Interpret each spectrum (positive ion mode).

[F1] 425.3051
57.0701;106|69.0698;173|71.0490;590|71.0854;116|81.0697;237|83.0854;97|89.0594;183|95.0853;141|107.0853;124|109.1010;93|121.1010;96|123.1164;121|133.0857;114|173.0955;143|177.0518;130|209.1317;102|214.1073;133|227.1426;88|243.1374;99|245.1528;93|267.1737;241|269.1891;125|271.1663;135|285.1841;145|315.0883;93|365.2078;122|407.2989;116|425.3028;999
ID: Tentative composition C28H41O3+. This scan alone may not settle the call. Confidence 0.89. Elutes at 405 s.
Peaks:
57.0701: C4H9+
69.0698: C5H9+
71.0490: C4H7O+
71.0854: C5H11+
81.0697: C6H9+
83.0854: C6H11+
95.0853: C7H11+
107.0853: C8H11+
109.1010: C8H13+
121.1010: C9H13+
123.1164: C9H15+
173.0955: C12H13O+
209.1317: C16H17+
227.1426: C16H19O+
243.1374: C16H19O2+
245.1528: C16H21O2+
267.1737: C19H23O+
269.1891: C19H25O+
285.1841: C19H25O2+
425.3028: precursor

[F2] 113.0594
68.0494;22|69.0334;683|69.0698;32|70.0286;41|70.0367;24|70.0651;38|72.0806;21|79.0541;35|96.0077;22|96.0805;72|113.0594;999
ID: Tentatively (Hydroxyethyl)methacrylate, C=C(C)C(=O)OCCO (C6H10O3, [M+H-H2O]+). Confidence 0.67. Elutes at 406 s.
Possible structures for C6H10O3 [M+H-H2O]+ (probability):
0.67 (Hydroxyethyl)methacrylate, C=C(C)C(=O)OCCO
0.33 other
Peaks:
69.0334: C4H5O+ (C2H4O lost)
69.0698: C5H9+ (CO2 lost)
113.0594: precursor

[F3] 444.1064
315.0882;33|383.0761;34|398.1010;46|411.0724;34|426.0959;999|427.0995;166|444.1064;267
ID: C25H18NO7+; most likely C25H17NO7 as [M+H]+. No structure assigned. Confidence 0.74. Elutes at 407 s.
Possible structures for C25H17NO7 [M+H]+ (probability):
0.35 COc1ccc2c3c(n(-c4ccc(O)c(C(=O)O)c4)c(=O)c2c1OC)-c1ccccc1C3=O
0.65 other
Peaks:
398.1010: C24H16NO5+ (CH2O2 lost)
426.0959: C25H16NO6+ (H2O lost)
444.1064: precursor

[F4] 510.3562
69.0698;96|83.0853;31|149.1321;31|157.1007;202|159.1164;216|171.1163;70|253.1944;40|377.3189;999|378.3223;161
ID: Tentative composition C32H48NO4+. Confidence 0.88. Elutes at 407 s.
Peaks:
69.0698: C5H9+
157.1007: C12H13+
159.1164: C12H15+
171.1163: C13H15+
253.1944: C19H25+
377.3189: C28H41+

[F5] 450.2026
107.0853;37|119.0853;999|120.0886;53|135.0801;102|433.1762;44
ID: C24H33ClNO5+; most likely C24H29ClO5 as [M+NH4]+. No structure assigned. This ion alone may not settle the call. Confidence 0.72. Elutes at 408 s.
Peaks:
119.0853: C9H11+
135.0801: C9H11O+
433.1762: C24H30ClO5+ (NH3 lost)

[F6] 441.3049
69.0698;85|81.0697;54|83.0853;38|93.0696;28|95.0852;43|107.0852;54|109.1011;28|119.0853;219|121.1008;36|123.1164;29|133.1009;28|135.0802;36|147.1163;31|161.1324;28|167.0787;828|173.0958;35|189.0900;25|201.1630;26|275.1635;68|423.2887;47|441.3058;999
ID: By mass alone: 119.0853 C9H11+, 107.0852 C8H11+, 95.0852 C7H11+, 81.0697 C6H9+, 69.0698 C5H9+. No formula scored well. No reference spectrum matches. Elutes at 409 s.

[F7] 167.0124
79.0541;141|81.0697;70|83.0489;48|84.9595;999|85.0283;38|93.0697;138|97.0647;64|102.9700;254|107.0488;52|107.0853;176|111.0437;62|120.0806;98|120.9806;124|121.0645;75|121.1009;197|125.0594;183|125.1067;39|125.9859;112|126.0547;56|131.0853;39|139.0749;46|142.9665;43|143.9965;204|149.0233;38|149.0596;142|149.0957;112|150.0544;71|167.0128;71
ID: Tentative composition C11H3O2+. May be an in-source fragment. Much of the strong signal is not assigned to this ion. Elutes at 409 s.

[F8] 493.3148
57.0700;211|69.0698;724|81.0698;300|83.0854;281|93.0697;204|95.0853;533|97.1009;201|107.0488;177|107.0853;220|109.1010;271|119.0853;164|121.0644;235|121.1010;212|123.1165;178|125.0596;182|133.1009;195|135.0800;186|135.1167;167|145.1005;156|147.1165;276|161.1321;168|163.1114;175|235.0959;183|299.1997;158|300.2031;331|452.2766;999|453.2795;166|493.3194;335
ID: The ion is C28H45O7+. This scan alone may not settle the call. Confidence 0.92. Elutes at 410 s.
Peaks:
57.0700: C4H9+
69.0698: C5H9+
81.0698: C6H9+
83.0854: C6H11+
93.0697: C7H9+
95.0853: C7H11+
97.1009: C7H13+
107.0488: C7H7O+
107.0853: C8H11+
109.1010: C8H13+
119.0853: C9H11+
121.0644: C8H9O+
121.1010: C9H13+
123.1165: C9H15+
125.0596: C7H9O2+
133.1009: C10H13+
135.0800: C9H11O+
135.1167: C10H15+
145.1005: C11H13+
147.1165: C11H15+
161.1321: C12H17+
163.1114: C11H15O+
235.0959: C13H15O4+
299.1997: C20H27O2+
452.2766: C25H40O7+•
493.3194: precursor

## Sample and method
Sample origin: Alternaria
MS platform: Q Exactive
Method: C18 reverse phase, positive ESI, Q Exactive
Material: fungal culture extract
Time: 3 weeks
Extract: ethyl acetate
Data set: Chemical and Genetic Fungal Diversity
